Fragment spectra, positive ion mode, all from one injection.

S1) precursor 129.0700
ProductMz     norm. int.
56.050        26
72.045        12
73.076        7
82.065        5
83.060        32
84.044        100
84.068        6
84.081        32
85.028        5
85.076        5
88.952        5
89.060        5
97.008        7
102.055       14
No formula scored well. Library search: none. RT = 0.5 min

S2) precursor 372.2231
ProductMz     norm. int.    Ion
54.933        5
59.049        9             C3H7O+
73.108        7
89.060        36            C4H9O2+
117.055       100           C5H9O3+
133.086       15            C6H13O3+
274.110       8
357.019       8
[M+NH4]+ of C15H30O9; best candidate, uncertain: COC(=O)COCCOCCOCCOCCOCCOCCO. RT = 2.7 min.
Candidates for C15H30O9 [M+NH4]+, with the chance of each: COC(=O)COCCOCCOCCOCCOCCOCCO, p=55%; O=C(O)CCOCCOCCOCCOCCOCCOCCO, p=6%; COCC(=O)OCCOCCOCCOCCOCCOCCO, p=4%; other, p=35%

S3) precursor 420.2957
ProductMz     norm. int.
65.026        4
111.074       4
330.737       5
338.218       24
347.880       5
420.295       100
Formula candidates: C21H42NO7+ (score 0.15, explains 51%). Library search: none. RT = 3.0 min

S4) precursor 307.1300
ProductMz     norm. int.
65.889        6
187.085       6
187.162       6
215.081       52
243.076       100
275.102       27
Best ion formula, uncertain: C15H24KO4+. Another ion of the same compound would help confirm this. RT = 3.4 min

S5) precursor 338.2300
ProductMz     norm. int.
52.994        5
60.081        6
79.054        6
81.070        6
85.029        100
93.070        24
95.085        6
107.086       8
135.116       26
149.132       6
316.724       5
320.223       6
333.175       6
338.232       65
By mass alone: 135.116 C10H15+, 107.086 C8H11+, 95.085 C7H11+, 93.070 C7H9+, 85.029 C4H5O2+, 81.070 C6H9+, 79.054 C6H7+, 60.081 C3H10N+. Possible markers: 85.029 (the acylcarnitine marker). Formula candidates: C17H33NNaO4+ (score 0.37, explains 79%). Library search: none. RT = 4.4 min

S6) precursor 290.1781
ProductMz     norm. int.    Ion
69.070        9             C5H9+
76.022        6             C2H6NS+
81.070        25            C6H9+
87.026        6             C4H7S+
95.086        33            C7H11+
109.101       10            C8H13+
122.027       96            C3H8NO2S+
128.143       9             C8H18N+
169.159       22            C11H21O+
186.130       31            C10H20NS+
186.148       21            C10H20NO2+
187.133       6
201.130       100           C11H21OS+ loss of C3H7NO2
202.135       7
Likely formula C14H27NO3S ([M+H]+, ion C14H28NO3S+). RT = 4.4 min

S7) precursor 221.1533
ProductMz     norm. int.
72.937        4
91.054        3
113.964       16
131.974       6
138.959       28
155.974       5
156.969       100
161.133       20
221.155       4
Best ion formula, uncertain: C14H21O2+. The call may need more than this one scan. Much of the strong signal is not assigned to this ion. RT = 8.8 min

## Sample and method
Organism or sample type: Homo sapiens
Mass spectrometer: Q Exactive
Sample: time: Visit2; clinical group: healthy baseline; method: C18 positive mode Q Exactive; sampling clock time: 8:05; material: blood plasma; extract: methanol-water (4:1)
Data set: ONR Primary - Human-Plasma
